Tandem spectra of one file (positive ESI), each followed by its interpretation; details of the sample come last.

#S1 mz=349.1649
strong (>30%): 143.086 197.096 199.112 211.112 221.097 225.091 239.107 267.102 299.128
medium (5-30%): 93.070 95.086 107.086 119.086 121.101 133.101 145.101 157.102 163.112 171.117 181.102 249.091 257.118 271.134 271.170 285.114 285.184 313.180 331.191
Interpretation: Best ion formula, uncertain: C19H25O6+. tR 9.1 min.
Peak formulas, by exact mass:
- 93.070 C7H9+
- 95.086 C7H11+
- 107.086 C8H11+
- 119.086 C9H11+
- 121.101 C9H13+
- 133.101 C10H13+
- 143.086 C11H11+
- 145.101 C11H13+
- 157.102 C12H13+
- 163.112 C11H15O+
- 171.117 C13H15+
- 181.102 C14H13+
- 197.096 C14H13O+
- 199.112 C14H15O+
- 211.112 C15H15O+
- 221.097 C16H13O+
- 239.107 C16H15O2+
- 249.091 C17H13O2+
- 257.118 C16H17O3+ (loss of C3H8O3)
- 267.102 C17H15O3+ (loss of C2H10O3)
- 271.134 C17H19O3+ (loss of C2H6O3)
- 271.170 C18H23O2+ (loss of CH2O4)
- 299.128 C18H19O4+ (loss of CH6O2)

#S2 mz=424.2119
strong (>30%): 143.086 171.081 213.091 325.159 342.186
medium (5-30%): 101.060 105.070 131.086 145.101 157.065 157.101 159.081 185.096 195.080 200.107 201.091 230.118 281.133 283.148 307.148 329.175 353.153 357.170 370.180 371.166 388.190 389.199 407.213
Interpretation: C25H30NO5+; most likely C25H29NO5 as [M+H]+. No structure assigned. tR 8.5 min.
Peak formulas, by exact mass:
- 101.060 C5H9O2+
- 105.070 C8H9+
- 131.086 C10H11+
- 143.086 C11H11+
- 145.101 C11H13+
- 157.065 C11H9O+
- 157.101 C12H13+
- 159.081 C11H11O+
- 171.081 C12H11O+
- 185.096 C13H13O+
- 195.080 C14H11O+
- 200.107 C13H14NO+
- 201.091 C13H13O2+
- 213.091 C14H13O2+
- 230.118 C14H16NO2+
- 281.133 C22H17+
- 283.148 C22H19+
- 307.148 C24H19+
- 325.159 C24H21O+ (loss of CH9NO4)
- 329.175 C20H25O4+ (loss of C5H5NO)
- 342.186 C24H24NO+ (loss of CH6O4)
- 357.170 C21H25O5+ (loss of C4H5N)
- 370.180 C25H24NO2+ (loss of 3 H2O)
- 388.190 C25H26NO3+ (loss of 2 H2O)
- 389.199 C25H27NO3+•

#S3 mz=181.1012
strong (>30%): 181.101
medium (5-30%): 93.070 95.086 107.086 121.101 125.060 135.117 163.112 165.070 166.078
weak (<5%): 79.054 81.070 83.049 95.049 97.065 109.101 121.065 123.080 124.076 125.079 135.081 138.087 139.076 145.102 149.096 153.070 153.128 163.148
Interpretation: Best ion formula, uncertain: C14H13+. tR 8.8 min.

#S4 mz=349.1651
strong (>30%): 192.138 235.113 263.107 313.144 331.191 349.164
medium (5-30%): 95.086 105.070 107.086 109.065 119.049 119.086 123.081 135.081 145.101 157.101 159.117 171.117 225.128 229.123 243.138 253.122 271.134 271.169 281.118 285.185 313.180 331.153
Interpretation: C19H25O6+; most likely C19H24O6 as [M+H]+. No structure assigned. tR 8.3 min.
Peak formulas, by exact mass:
- 95.086 C7H11+
- 105.070 C8H9+
- 107.086 C8H11+
- 109.065 C7H9O+
- 119.049 C8H7O+
- 119.086 C9H11+
- 123.081 C8H11O+
- 135.081 C9H11O+
- 145.101 C11H13+
- 157.101 C12H13+
- 159.117 C12H15+
- 171.117 C13H15+
- 225.128 C16H17O+
- 229.123 C15H17O2+
- 235.113 C17H15O+
- 243.138 C16H19O2+
- 253.122 C17H17O2+ (loss of C2H8O4)
- 263.107 C18H15O2+ (loss of CH10O4)
- 271.134 C17H19O3+ (loss of C2H6O3)
- 271.169 C18H23O2+ (loss of CH2O4)
- 281.118 C18H17O3+ (loss of CH8O3)
- 313.144 C19H21O4+ (loss of 2 H2O)
- 331.153 C19H23O5+ (loss of H2O)
- 349.164 C19H25O6+ (precursor)

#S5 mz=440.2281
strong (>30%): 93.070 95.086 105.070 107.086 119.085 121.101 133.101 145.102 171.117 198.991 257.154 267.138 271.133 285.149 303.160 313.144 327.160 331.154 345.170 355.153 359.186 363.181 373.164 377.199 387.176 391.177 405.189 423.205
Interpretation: C22H34NO8+; most likely C22H30O8 as [M+NH4]+. No structure assigned. tR 8.4 min.
Peak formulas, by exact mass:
- 93.070 C7H9+
- 95.086 C7H11+
- 105.070 C8H9+
- 107.086 C8H11+
- 119.085 C9H11+
- 121.101 C9H13+
- 133.101 C10H13+
- 145.102 C11H13+
- 171.117 C13H15+
- 257.154 C17H21O2+
- 303.160 C18H23O4+
- 313.144 C19H21O4+
- 327.160 C20H23O4+
- 331.154 C19H23O5+
- 345.170 C20H25O5+ (loss of C2H9NO3)
- 359.186 C21H27O5+ (loss of CH7NO3)
- 363.181 C20H27O6+ (loss of C2H7NO2)
- 373.164 C21H25O6+ (loss of CH9NO2)

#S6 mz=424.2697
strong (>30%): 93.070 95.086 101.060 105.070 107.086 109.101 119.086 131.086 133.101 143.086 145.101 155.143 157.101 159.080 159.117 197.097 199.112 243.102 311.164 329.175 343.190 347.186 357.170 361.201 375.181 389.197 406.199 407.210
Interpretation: Composition C23H38NO6+; not identified further. tR 8.9 min.
Peak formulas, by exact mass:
- 93.070 C7H9+
- 95.086 C7H11+
- 101.060 C5H9O2+
- 105.070 C8H9+
- 107.086 C8H11+
- 109.101 C8H13+
- 119.086 C9H11+
- 131.086 C10H11+
- 133.101 C10H13+
- 143.086 C11H11+
- 145.101 C11H13+
- 155.143 C10H19O+
- 157.101 C12H13+
- 159.080 C11H11O+
- 159.117 C12H15+
- 197.097 C14H13O+
- 199.112 C14H15O+
- 311.164 C20H23O3+
- 329.175 C20H25O4+ (loss of C3H13NO2)
- 343.190 C21H27O4+ (loss of C2H11NO2)
- 347.186 C20H27O5+ (loss of C3H11NO)
- 361.201 C21H29O5+ (loss of C2H9NO)

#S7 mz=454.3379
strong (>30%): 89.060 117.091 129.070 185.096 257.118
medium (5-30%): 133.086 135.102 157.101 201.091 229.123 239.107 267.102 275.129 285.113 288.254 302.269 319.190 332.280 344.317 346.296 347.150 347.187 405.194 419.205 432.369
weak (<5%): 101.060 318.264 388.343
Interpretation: Best ion formula, uncertain: C22H48NO8+. tR 9.0 min.
Peak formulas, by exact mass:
- 89.060 C4H9O2+
- 101.060 C5H9O2+
- 117.091 C6H13O2+
- 129.070 C10H9+
- 133.086 C6H13O3+
- 135.102 C6H15O3+
- 157.101 C12H13+
- 185.096 C13H13O+
- 201.091 C13H13O2+
- 229.123 C15H17O2+
- 288.254 C16H34NO3+
- 302.269 C17H36NO3+
- 318.264 C17H36NO4+
- 332.280 C18H38NO4+
- 344.317 C20H42NO3+
- 346.296 C19H40NO4+

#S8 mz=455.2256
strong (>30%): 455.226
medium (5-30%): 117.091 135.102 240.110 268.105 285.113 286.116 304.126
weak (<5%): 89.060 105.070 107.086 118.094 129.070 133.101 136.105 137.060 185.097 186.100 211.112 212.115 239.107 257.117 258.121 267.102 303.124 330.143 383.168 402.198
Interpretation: Composition C21H36NaO9+; not identified further. Another ion of the same compound would help confirm this. tR 8.9 min.

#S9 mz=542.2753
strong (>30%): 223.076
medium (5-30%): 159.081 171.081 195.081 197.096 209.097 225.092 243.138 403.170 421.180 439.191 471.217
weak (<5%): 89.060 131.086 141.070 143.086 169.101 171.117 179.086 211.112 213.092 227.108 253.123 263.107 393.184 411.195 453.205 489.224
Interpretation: C30H40NO8+; most likely C30H36O8 as [M+NH4]+. No structure assigned. tR 9.1 min.
Peak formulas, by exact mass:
- 159.081 C11H11O+
- 169.101 C13H13+
- 171.081 C12H11O+
- 195.081 C14H11O+
- 197.096 C14H13O+
- 209.097 C15H13O+
- 211.112 C15H15O+
- 223.076 C15H11O2+
- 225.092 C15H13O2+
- 243.138 C16H19O2+
- 253.123 C17H17O2+
- 263.107 C18H15O2+
- 439.191 C29H27O4+
- 471.217 C30H31O5+ (loss of H9NO3)

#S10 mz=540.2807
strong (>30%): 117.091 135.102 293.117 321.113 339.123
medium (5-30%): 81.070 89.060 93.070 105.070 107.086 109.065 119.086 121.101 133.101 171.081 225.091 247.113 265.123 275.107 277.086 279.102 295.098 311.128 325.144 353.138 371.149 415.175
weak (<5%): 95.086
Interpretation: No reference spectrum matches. No confident formula. By mass alone: 135.102 C6H15O3+, 133.101 C10H13+, 121.101 C9H13+, 119.086 C9H11+, 117.091 C6H13O2+, 109.065 C7H9O+, 107.086 C8H11+, 105.070 C8H9+, 93.070 C7H9+, 89.060 C4H9O2+, 81.070 C6H9+. Often a marker: 89.060 (polyethylene glycol unit); isomers are possible. tR 8.7 min.

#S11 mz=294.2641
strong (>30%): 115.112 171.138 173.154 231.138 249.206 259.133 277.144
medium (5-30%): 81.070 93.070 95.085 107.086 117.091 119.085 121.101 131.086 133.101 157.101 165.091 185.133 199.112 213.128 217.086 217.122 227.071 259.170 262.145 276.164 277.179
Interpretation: C15H36NO4+; most likely C15H32O4 as [M+NH4]+. No structure assigned. Some main peaks are unassigned, so the spectrum may be mixed. tR 8.3 min.

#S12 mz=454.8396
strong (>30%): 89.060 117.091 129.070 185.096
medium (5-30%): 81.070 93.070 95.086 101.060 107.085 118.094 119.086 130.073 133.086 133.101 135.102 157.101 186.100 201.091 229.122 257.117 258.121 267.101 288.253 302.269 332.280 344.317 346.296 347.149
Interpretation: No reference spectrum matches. No confident formula. By mass alone: 157.101 C12H13+, 135.102 C6H15O3+, 133.101 C10H13+, 133.086 C6H13O3+, 129.070 C10H9+, 119.086 C9H11+, 117.091 C6H13O2+, 107.085 C8H11+, 101.060 C5H9O2+, 95.086 C7H11+, 93.070 C7H9+, 89.060 C4H9O2+, 81.070 C6H9+. Often a marker: 89.060 (polyethylene glycol unit); isomers are possible. tR 9.0 min.

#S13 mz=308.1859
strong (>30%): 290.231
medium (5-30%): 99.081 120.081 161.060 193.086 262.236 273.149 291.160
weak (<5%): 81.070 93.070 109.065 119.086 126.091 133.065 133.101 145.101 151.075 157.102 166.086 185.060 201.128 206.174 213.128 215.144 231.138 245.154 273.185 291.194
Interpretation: Composition C17H26NO4+; not identified further. Some main peaks are unassigned, so the spectrum may be mixed. tR 9.1 min.

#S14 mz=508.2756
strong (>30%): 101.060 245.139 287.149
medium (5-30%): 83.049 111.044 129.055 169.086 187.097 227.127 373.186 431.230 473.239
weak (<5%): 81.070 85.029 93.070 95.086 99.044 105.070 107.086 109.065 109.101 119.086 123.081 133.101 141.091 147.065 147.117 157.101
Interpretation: C23H42NO11+; most likely C23H38O11 as [M+NH4]+. No structure assigned. tR 9.0 min.
Peak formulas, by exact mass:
- 83.049 C5H7O+
- 101.060 C5H9O2+
- 111.044 C6H7O2+
- 129.055 C6H9O3+
- 169.086 C9H13O3+
- 187.097 C9H15O4+
- 227.127 C12H19O4+
- 245.139 C12H21O5+
- 287.149 C14H23O6+
- 373.186 C18H29O8+
- 473.239 C23H37O10+ (loss of H2O + NH3)

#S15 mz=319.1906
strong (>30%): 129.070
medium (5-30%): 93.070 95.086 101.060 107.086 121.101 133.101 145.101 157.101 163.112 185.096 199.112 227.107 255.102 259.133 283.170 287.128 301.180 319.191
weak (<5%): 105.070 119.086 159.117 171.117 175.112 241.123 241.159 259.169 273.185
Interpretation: Composition C19H27O4+; not identified further. A better scan would help confirm this. tR 8.6 min.
Peak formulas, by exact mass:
- 93.070 C7H9+
- 95.086 C7H11+
- 101.060 C5H9O2+
- 105.070 C8H9+
- 107.086 C8H11+
- 119.086 C9H11+
- 121.101 C9H13+
- 129.070 C10H9+
- 133.101 C10H13+
- 145.101 C11H13+
- 157.101 C12H13+
- 159.117 C12H15+
- 163.112 C11H15O+
- 171.117 C13H15+
- 175.112 C12H15O+
- 185.096 C13H13O+
- 199.112 C14H15O+
- 241.123 C16H17O2+ (loss of C3H10O2)
- 241.159 C17H21O+ (loss of C2H6O3)
- 259.133 C16H19O3+ (loss of C3H8O)
- 259.169 C17H23O2+ (loss of C2H4O2)
- 273.185 C18H25O2+ (loss of CH2O2)
- 283.170 C19H23O2+ (loss of 2 H2O)
- 301.180 C19H25O3+ (loss of H2O)
- 319.191 C19H27O4+ (precursor)

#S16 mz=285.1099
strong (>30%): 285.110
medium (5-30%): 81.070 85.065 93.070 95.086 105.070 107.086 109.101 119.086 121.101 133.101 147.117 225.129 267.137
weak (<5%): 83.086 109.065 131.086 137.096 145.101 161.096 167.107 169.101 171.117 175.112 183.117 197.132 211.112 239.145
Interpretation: C15H18NaO4+; most likely C15H18O4 as [M+Na]+. No structure assigned. Another ion of the same compound would help confirm this. tR 9.0 min.
Peak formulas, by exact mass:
- 81.070 C6H9+
- 83.086 C6H11+
- 85.065 C5H9O+
- 93.070 C7H9+
- 95.086 C7H11+
- 105.070 C8H9+
- 107.086 C8H11+
- 109.065 C7H9O+
- 109.101 C8H13+
- 119.086 C9H11+
- 121.101 C9H13+
- 131.086 C10H11+
- 133.101 C10H13+
- 137.096 C9H13O+
- 145.101 C11H13+
- 147.117 C11H15+
- 161.096 C11H13O+
- 167.107 C10H15O2+
- 169.101 C13H13+
- 171.117 C13H15+
- 175.112 C12H15O+
- 183.117 C14H15+
- 211.112 C15H15O+ (loss of H3NaO3)
- 285.110 C15H18NaO4+ (precursor)

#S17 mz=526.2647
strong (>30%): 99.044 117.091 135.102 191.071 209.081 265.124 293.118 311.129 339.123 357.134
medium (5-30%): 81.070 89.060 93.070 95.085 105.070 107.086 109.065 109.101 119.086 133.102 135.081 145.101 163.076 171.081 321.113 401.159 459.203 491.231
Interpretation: C26H40NO10+; most likely C26H36O10 as [M+NH4]+. No structure assigned. A better scan would help confirm this. tR 8.4 min.
Peak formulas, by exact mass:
- 81.070 C6H9+
- 89.060 C4H9O2+
- 93.070 C7H9+
- 95.085 C7H11+
- 99.044 C5H7O2+
- 105.070 C8H9+
- 107.086 C8H11+
- 109.065 C7H9O+
- 109.101 C8H13+
- 117.091 C6H13O2+
- 119.086 C9H11+
- 133.102 C10H13+
- 135.081 C9H11O+
- 135.102 C6H15O3+
- 145.101 C11H13+
- 163.076 C10H11O2+
- 171.081 C12H11O+
- 191.071 C11H11O3+
- 209.081 C11H13O4+
- 459.203 C25H31O8+ (loss of CH9NO2)

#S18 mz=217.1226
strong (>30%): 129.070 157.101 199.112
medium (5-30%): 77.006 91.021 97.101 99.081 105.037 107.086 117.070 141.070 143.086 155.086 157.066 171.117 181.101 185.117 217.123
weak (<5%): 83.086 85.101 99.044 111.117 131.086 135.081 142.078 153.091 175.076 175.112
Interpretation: Composition C14H17O2+; not identified further. A better scan would help confirm this. tR 8.8 min.
Peak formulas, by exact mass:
- 85.101 C6H13+
- 97.101 C7H13+
- 99.081 C6H11O+
- 107.086 C8H11+
- 117.070 C9H9+
- 129.070 C10H9+ (loss of C4H8O2)
- 141.070 C11H9+ (loss of C3H8O2)
- 143.086 C11H11+ (loss of C3H6O2)
- 155.086 C12H11+ (loss of C2H6O2)
- 157.066 C11H9O+ (loss of C3H8O)
- 157.101 C12H13+ (loss of C2H4O2)
- 171.117 C13H15+ (loss of CH2O2)
- 181.101 C14H13+ (loss of 2 H2O)
- 199.112 C14H15O+ (loss of H2O)
- 217.123 C14H17O2+ (precursor)

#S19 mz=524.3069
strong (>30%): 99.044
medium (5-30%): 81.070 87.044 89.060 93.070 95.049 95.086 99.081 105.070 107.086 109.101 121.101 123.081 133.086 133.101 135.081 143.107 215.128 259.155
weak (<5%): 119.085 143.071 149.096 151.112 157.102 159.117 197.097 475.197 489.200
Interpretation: C24H46NO11+; most likely C24H42O11 as [M+NH4]+. No structure assigned. Likely class: Organooxygen compounds. A better scan would help confirm this. tR 8.4 min.
Peak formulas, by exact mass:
- 81.070 C6H9+
- 87.044 C4H7O2+
- 89.060 C4H9O2+
- 93.070 C7H9+
- 95.049 C6H7O+
- 95.086 C7H11+
- 99.044 C5H7O2+
- 99.081 C6H11O+
- 105.070 C8H9+
- 107.086 C8H11+
- 109.101 C8H13+
- 119.085 C9H11+
- 121.101 C9H13+
- 123.081 C8H11O+
- 133.086 C6H13O3+
- 133.101 C10H13+
- 135.081 C9H11O+
- 143.071 C7H11O3+
- 143.107 C8H15O2+
- 149.096 C10H13O+
- 151.112 C10H15O+
- 157.102 C12H13+
- 159.117 C12H15+
- 215.128 C11H19O4+
- 259.155 C13H23O5+

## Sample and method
Source given for the study: environmental samples
MS platform: Q Exactive
Preparation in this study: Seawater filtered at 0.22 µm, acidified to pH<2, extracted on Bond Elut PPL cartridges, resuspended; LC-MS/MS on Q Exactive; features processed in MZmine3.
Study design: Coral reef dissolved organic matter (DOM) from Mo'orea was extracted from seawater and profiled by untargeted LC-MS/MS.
Material: seawater DOM (PPL extract)
Setting: coral reef, Mo'orea
Method: Q Exactive LC-MS/MS, PPL extract
Dataset: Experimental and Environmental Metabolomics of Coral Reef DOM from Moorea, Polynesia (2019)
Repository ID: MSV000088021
